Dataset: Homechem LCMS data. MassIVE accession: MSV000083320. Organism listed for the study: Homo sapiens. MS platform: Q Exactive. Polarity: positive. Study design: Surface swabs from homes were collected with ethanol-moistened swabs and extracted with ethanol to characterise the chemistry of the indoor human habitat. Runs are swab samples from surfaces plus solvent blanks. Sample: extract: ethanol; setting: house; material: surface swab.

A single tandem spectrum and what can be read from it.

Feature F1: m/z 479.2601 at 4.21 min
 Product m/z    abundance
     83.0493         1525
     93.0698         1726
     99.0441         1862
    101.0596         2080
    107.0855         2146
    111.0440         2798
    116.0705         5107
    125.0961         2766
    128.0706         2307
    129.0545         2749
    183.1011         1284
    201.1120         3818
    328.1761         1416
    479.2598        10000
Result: C21H39N2O10+; most likely C21H35NO10 as [M+NH4]+. No structure assigned. This scan alone may not settle the call. Estimated probability 0.77.
Peak assignments: 479.2598 = C21H39N2O10+ precursor; 328.1761 = C16H26NO6+; 201.1120 = C10H17O4+; 183.1011 = C10H15O3+; 129.0545 = C6H9O3+; 128.0706 = C6H10NO2+; 125.0961 = C8H13O+; 116.0705 = C5H10NO2+; 111.0440 = C6H7O2+; 107.0855 = C8H11+; 101.0596 = C5H9O2+; 99.0441 = C5H7O2+; 93.0698 = C7H9+; 83.0493 = C5H7O+
